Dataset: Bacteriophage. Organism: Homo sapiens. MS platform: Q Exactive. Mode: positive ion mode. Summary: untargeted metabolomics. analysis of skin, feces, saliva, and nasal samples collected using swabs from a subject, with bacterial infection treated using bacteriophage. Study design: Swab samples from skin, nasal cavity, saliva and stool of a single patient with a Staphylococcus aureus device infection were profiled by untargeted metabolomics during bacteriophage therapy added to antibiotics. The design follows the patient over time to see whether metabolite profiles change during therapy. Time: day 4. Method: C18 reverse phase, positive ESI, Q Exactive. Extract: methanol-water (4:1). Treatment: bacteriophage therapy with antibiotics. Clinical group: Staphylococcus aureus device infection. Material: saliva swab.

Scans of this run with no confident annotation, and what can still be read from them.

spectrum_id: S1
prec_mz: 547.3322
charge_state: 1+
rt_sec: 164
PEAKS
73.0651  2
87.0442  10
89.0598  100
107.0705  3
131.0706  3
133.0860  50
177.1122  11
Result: [M+H]+ of C24H50O13; best candidate, uncertain: dodecaethylene glycol, OCCOCCOCCOCCOCCOCCOCCOCCOCCOCCOCCOCCO. Likely class: Organooxygen compounds.
Chance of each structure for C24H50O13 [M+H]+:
- dodecaethylene glycol, OCCOCCOCCOCCOCCOCCOCCOCCOCCOCCOCCOCCO (0.61)
- something else (0.39)
Annotated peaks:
- 87.0442 C4H7O2+
- 89.0598 C4H9O2+
- 133.0860 C6H13O3+
- 177.1122 C8H17O4+

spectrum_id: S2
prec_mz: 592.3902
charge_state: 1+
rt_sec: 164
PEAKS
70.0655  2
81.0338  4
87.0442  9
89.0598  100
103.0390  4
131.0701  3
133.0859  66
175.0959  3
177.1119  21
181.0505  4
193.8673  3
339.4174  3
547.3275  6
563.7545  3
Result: Likely formula C26H54O13 ([M+NH4]+, ion C26H58NO13+).
Chance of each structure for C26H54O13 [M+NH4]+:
- CCOCCOCCOCCOCCOCCOCCOCCOCCOCCOCCOCCOCCO (0.43)
- OCCOCCOCCOCCOCCOCCCCOCCOCCOCCOCCOCCOCCO (0.05)
- something else (0.52)
Annotated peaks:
- 87.0442 C4H7O2+
- 89.0598 C4H9O2+
- 103.0390 C4H7O3+
- 133.0859 C6H13O3+
- 177.1119 C8H17O4+

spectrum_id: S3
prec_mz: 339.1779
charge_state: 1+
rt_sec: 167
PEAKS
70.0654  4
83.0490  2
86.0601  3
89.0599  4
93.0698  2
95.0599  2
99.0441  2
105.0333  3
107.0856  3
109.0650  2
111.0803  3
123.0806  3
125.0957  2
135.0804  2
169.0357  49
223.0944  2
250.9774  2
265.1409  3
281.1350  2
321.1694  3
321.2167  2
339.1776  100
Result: The ion is C16H28NaO6+. This scan alone may not settle the call.

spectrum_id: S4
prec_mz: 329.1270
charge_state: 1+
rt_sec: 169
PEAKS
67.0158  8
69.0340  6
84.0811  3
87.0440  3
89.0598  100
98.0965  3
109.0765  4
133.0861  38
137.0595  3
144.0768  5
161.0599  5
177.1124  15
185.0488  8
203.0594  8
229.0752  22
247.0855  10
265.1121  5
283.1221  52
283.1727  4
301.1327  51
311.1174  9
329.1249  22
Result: Likely metal adduct ion. This scan alone may not settle the call.

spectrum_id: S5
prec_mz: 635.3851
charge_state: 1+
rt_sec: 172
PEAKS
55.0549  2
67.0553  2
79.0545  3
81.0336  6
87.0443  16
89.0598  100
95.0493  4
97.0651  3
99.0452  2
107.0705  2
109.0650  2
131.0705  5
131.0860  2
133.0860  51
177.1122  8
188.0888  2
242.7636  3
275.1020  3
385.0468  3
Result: Likely HO-PEG14-OH, OCCOCCOCCOCCOCCOCCOCCOCCOCCOCCOCCOCCOCCOCCO (C28H58O15, [M+H]+).
Chance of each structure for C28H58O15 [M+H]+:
- HO-PEG14-OH, OCCOCCOCCOCCOCCOCCOCCOCCOCCOCCOCCOCCOCCOCCO (0.81)
- something else (0.19)
Annotated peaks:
- 81.0336 C5H5O+
- 87.0443 C4H7O2+
- 89.0598 C4H9O2+
- 131.0705 C6H11O3+
- 133.0860 C6H13O3+
- 177.1122 C8H17O4+

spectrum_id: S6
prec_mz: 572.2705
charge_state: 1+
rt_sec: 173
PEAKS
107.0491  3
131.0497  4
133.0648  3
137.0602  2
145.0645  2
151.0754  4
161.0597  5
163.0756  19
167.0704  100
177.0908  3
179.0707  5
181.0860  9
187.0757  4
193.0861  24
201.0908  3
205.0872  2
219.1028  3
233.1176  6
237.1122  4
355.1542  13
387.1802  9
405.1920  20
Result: Tentatively Ssioriside, COc1cc(CC(CO)C(COC2OCC(O)C(O)C2O)Cc2cc(OC)c(O)c(OC)c2)cc(OC)c1O or a related isomer (C27H38O12, [M+NH4]+). Likely class: Lignan glycosides.
Chance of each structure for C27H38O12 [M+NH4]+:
- Ssioriside, COc1cc(CC(CO)C(COC2OCC(O)C(O)C2O)Cc2cc(OC)c(O)c(OC)c2)cc(OC)c1O (0.69)
- something else (0.31)
Annotated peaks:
- 151.0754 C9H11O2+
- 161.0597 C10H9O2+
- 163.0756 C10H11O2+
- 167.0704 C9H11O3+
- 179.0707 C10H11O3+
- 181.0860 C10H13O3+
- 187.0757 C12H11O2+
- 193.0861 C11H13O3+
- 233.1176 C14H17O3+
- 237.1122 C13H17O4+
- 405.1920 C22H29O7+

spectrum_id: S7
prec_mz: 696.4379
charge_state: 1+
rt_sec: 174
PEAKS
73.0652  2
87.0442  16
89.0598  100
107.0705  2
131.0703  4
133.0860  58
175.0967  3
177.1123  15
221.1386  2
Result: Likely HO-PEG15-OH, OCCOCCOCCOCCOCCOCCOCCOCCOCCOCCOCCOCCOCCOCCOCCO (C30H62O16, [M+NH4]+). Likely class: Organooxygen compounds.
Chance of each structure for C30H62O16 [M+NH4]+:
- HO-PEG15-OH, OCCOCCOCCOCCOCCOCCOCCOCCOCCOCCOCCOCCOCCOCCOCCO (0.89)
- something else (0.11)
Annotated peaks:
- 87.0442 C4H7O2+
- 89.0598 C4H9O2+
- 131.0703 C6H11O3+
- 133.0860 C6H13O3+
- 177.1123 C8H17O4+

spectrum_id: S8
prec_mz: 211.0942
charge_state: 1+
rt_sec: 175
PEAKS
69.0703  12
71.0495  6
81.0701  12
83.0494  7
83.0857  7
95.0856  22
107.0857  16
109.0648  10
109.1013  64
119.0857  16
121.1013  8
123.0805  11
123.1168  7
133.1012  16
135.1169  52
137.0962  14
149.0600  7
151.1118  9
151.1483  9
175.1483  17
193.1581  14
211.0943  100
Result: Likely formula C9H16O4 ([M+Na]+, ion C9H16NaO4+).
Chance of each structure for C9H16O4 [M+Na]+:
- Azelaic acid, O=C(O)CCCCCCCC(=O)O (0.11)
- 4,6-dihydroxy-3,5,7-trimethyloxepan-2-one, CC1OC(=O)C(C)C(O)C(C)C1O (0.04)
- something else (0.85)
Annotated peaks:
- 69.0703 C5H9+
- 71.0495 C4H7O+
- 81.0701 C6H9+
- 83.0494 C5H7O+
- 83.0857 C6H11+
- 95.0856 C7H11+
- 107.0857 C8H11+
- 109.0648 C7H9O+
- 109.1013 C8H13+
- 119.0857 C9H11+ loss of H5NaO4
- 123.0805 C8H11O+ loss of CH5NaO3
- 137.0962 C9H13O+ loss of H3NaO3
- 211.0943 C9H16NaO4+ precursor

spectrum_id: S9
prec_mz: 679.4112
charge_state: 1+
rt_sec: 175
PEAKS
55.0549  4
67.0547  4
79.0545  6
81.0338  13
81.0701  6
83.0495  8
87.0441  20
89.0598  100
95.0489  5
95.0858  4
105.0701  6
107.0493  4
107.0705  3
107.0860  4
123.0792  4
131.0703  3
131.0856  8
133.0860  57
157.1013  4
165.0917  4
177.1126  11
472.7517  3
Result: [M+H]+ of C30H62O16; best candidate, uncertain: HO-PEG15-OH, OCCOCCOCCOCCOCCOCCOCCOCCOCCOCCOCCOCCOCCOCCOCCO.
Chance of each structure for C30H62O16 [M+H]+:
- HO-PEG15-OH, OCCOCCOCCOCCOCCOCCOCCOCCOCCOCCOCCOCCOCCOCCOCCO (0.56)
- something else (0.44)
Annotated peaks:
- 67.0547 C5H7+
- 79.0545 C6H7+
- 81.0338 C5H5O+
- 81.0701 C6H9+
- 83.0495 C5H7O+
- 87.0441 C4H7O2+
- 89.0598 C4H9O2+
- 95.0489 C6H7O+
- 95.0858 C7H11+
- 105.0701 C8H9+
- 107.0493 C7H7O+
- 131.0856 C10H11+
- 133.0860 C6H13O3+
- 177.1126 C8H17O4+

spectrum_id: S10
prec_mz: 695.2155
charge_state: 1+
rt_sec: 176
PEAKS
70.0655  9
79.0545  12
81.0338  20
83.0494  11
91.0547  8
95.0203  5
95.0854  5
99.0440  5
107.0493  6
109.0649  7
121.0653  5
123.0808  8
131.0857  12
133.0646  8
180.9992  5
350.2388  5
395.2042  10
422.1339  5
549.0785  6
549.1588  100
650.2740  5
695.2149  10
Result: Likely formula C30H40O17 ([M+Na]+, ion C30H40NaO17+). Likely class: Tannins. This ion alone may not settle the call.
Annotated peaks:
- 79.0545 C6H7+
- 81.0338 C5H5O+
- 83.0494 C5H7O+
- 91.0547 C7H7+
- 95.0854 C7H11+
- 99.0440 C5H7O2+
- 107.0493 C7H7O+
- 109.0649 C7H9O+
- 121.0653 C8H9O+
- 123.0808 C8H11O+
- 131.0857 C10H11+
- 133.0646 C9H9O+
- 395.2042 C19H32NaO7+
- 549.1588 C24H30NaO13+
- 695.2149 C30H40NaO17+ precursor

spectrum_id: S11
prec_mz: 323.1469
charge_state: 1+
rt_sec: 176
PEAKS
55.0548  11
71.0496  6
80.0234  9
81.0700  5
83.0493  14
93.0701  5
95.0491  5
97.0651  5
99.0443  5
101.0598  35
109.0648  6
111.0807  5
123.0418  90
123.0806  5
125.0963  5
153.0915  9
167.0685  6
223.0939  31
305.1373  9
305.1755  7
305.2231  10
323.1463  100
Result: Likely formula C15H24O6 ([M+Na]+, ion C15H24NaO6+).
Annotated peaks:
- 55.0548 C4H7+
- 71.0496 C4H7O+
- 81.0700 C6H9+
- 83.0493 C5H7O+
- 93.0701 C7H9+
- 95.0491 C6H7O+
- 97.0651 C6H9O+
- 99.0443 C5H7O2+
- 101.0598 C5H9O2+
- 109.0648 C7H9O+
- 111.0807 C7H11O+
- 123.0418 C5H8NaO2+
- 123.0806 C8H11O+
- 125.0963 C8H13O+
- 153.0915 C9H13O2+
- 167.0685 C7H12NaO3+
- 223.0939 C10H16NaO4+
- 305.1373 C15H22NaO5+ loss of H2O
- 323.1463 C15H24NaO6+ precursor

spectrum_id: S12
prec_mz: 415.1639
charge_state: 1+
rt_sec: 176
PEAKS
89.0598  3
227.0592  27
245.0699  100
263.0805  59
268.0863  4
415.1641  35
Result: Unknown.

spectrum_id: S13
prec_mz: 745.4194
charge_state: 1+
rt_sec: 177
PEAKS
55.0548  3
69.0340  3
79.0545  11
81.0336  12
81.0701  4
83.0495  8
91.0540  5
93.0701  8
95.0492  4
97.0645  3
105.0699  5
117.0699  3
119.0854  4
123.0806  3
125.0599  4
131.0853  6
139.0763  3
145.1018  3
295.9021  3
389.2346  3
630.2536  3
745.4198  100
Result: Likely HO-PEG16-OH, OCCOCCOCCOCCOCCOCCOCCOCCOCCOCCOCCOCCOCCOCCOCCOCCO (C32H66O17, [M+Na]+). Likely class: Organooxygen compounds. This ion alone may not settle the call.
Annotated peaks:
- 55.0548 C4H7+
- 69.0340 C4H5O+
- 79.0545 C6H7+
- 81.0336 C5H5O+
- 81.0701 C6H9+
- 83.0495 C5H7O+
- 91.0540 C7H7+
- 93.0701 C7H9+
- 95.0492 C6H7O+
- 97.0645 C6H9O+
- 105.0699 C8H9+
- 117.0699 C9H9+
- 119.0854 C9H11+
- 123.0806 C8H11O+
- 125.0599 C7H9O2+
- 131.0853 C10H11+
- 139.0763 C8H11O2+
- 145.1018 C11H13+
- 745.4198 C32H66NaO17+ precursor

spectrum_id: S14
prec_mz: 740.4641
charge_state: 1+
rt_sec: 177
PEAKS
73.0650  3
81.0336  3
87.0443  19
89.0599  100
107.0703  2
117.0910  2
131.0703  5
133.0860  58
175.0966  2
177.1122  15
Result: Likely HO-PEG16-OH, OCCOCCOCCOCCOCCOCCOCCOCCOCCOCCOCCOCCOCCOCCOCCOCCO (C32H66O17, [M+NH4]+). Likely class: Organooxygen compounds.
Chance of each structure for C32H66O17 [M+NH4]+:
- HO-PEG16-OH, OCCOCCOCCOCCOCCOCCOCCOCCOCCOCCOCCOCCOCCOCCOCCOCCO (0.84)
- something else (0.16)
Annotated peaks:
- 87.0443 C4H7O2+
- 89.0599 C4H9O2+
- 131.0703 C6H11O3+
- 133.0860 C6H13O3+
- 177.1122 C8H17O4+

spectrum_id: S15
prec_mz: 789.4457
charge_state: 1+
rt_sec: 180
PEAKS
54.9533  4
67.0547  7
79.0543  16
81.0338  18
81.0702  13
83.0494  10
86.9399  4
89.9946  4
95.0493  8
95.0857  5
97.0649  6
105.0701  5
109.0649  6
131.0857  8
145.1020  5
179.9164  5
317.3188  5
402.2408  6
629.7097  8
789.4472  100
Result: Likely HO-PEG17-OH, OCCOCCOCCOCCOCCOCCOCCOCCOCCOCCOCCOCCOCCOCCOCCOCCOCCO (C34H70O18, [M+Na]+). This ion alone may not settle the call.
Annotated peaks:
- 67.0547 C5H7+
- 79.0543 C6H7+
- 81.0338 C5H5O+
- 81.0702 C6H9+
- 83.0494 C5H7O+
- 95.0493 C6H7O+
- 95.0857 C7H11+
- 97.0649 C6H9O+
- 105.0701 C8H9+
- 109.0649 C7H9O+
- 131.0857 C10H11+
- 145.1020 C11H13+
- 402.2408 C24H34O5+•
- 789.4472 C34H70NaO18+ precursor

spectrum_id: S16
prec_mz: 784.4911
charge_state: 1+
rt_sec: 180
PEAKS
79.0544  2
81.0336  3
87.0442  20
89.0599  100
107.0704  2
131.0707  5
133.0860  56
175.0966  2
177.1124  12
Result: Likely HO-PEG17-OH, OCCOCCOCCOCCOCCOCCOCCOCCOCCOCCOCCOCCOCCOCCOCCOCCOCCO (C34H70O18, [M+NH4]+). Likely class: Organooxygen compounds.
Chance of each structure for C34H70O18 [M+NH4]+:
- HO-PEG17-OH, OCCOCCOCCOCCOCCOCCOCCOCCOCCOCCOCCOCCOCCOCCOCCOCCOCCO (0.87)
- something else (0.13)
Annotated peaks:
- 87.0442 C4H7O2+
- 89.0599 C4H9O2+
- 131.0707 C6H11O3+
- 133.0860 C6H13O3+
- 177.1124 C8H17O4+

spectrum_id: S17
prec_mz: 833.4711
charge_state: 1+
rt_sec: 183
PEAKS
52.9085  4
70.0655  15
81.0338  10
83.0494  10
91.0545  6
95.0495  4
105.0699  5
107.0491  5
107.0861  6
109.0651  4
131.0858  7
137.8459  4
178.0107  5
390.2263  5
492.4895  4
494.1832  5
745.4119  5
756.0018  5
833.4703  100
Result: Fragments with one fitting formula: 131.0858 C10H11+, 109.0651 C7H9O+, 107.0861 C8H11+, 107.0491 C7H7O+, 105.0699 C8H9+, 95.0495 C6H7O+, 91.0545 C7H7+, 83.0494 C5H7O+, 81.0338 C5H5O+, 70.0655 C4H8N+. Often a marker: 91.0545 (benzyl or tropylium), 70.0655 (proline immonium); isomers are possible.

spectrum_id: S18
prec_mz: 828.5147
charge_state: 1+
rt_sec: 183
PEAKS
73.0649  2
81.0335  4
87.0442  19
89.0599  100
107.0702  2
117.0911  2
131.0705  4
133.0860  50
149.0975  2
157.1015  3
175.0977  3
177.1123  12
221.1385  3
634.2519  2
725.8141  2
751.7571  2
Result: [M+NH4]+ of C36H74O19; best candidate, uncertain: OCCOCCOCCOCCOCCOCCOCCOCCOCCOCCOCCOCCOCCOCCOCCOCCOCCOCCO.
Chance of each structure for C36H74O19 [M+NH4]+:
- OCCOCCOCCOCCOCCOCCOCCOCCOCCOCCOCCOCCOCCOCCOCCOCCOCCOCCO (0.70)
- something else (0.30)
Annotated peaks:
- 87.0442 C4H7O2+
- 89.0599 C4H9O2+
- 131.0705 C6H11O3+
- 133.0860 C6H13O3+
- 177.1123 C8H17O4+

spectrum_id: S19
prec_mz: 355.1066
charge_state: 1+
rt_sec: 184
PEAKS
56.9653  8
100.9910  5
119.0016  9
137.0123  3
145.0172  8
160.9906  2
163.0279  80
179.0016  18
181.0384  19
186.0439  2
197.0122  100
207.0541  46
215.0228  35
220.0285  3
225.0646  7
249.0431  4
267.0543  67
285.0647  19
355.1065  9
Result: Likely metal adduct ion.

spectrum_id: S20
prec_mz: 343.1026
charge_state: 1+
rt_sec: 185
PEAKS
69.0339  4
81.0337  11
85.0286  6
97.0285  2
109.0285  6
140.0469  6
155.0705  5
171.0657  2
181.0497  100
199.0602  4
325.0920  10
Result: Tentatively COc1cc(C(=O)OCC2OC(O)C(O)C(O)C2O)cc(OC)c1O or a related isomer (C15H20O10, [M+H-H2O]+).
Chance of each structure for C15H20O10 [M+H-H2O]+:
- COc1cc(C(=O)OCC2OC(O)C(O)C(O)C2O)cc(OC)c1O (0.59)
- Benzoic acid + 1O, 2MeO, O-Hex, COc1cc(C(=O)OC2OC(CO)C(O)C(O)C2O)cc(OC)c1O (0.05)
- something else (0.36)
Annotated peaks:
- 81.0337 C5H5O+
- 85.0286 C4H5O2+
- 109.0285 C6H5O2+
- 155.0705 C8H11O3+
- 181.0497 C9H9O4+
- 325.0920 C15H17O8+ loss of H2O

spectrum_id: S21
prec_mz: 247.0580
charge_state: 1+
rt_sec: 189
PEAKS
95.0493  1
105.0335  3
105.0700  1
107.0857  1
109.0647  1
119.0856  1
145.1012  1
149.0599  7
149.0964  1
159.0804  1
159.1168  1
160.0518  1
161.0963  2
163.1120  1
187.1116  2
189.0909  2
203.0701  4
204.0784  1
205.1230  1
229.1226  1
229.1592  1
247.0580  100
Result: Fragments with one fitting formula: 119.0856 C9H11+, 109.0647 C7H9O+, 107.0857 C8H11+, 105.0700 C8H9+, 95.0493 C6H7O+.

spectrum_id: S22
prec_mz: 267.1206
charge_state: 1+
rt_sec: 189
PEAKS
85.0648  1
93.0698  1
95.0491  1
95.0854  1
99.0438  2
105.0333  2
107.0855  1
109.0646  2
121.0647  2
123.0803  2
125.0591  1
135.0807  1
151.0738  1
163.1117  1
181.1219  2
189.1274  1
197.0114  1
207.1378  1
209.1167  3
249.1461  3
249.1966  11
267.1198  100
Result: Likely formula C12H20O5 ([M+Na]+, ion C12H20NaO5+).
Annotated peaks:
- 85.0648 C5H9O+
- 93.0698 C7H9+
- 95.0491 C6H7O+
- 95.0854 C7H11+
- 99.0438 C5H7O2+
- 105.0333 C7H5O+
- 107.0855 C8H11+
- 109.0646 C7H9O+
- 121.0647 C8H9O+
- 123.0803 C8H11O+
- 125.0591 C7H9O2+
- 135.0807 C9H11O+
- 151.0738 C7H12NaO2+
- 163.1117 C11H15O+
- 181.1219 C11H17O2+ loss of CH3NaO3
- 209.1167 C12H17O3+ loss of H3NaO2
- 267.1198 C12H20NaO5+ precursor
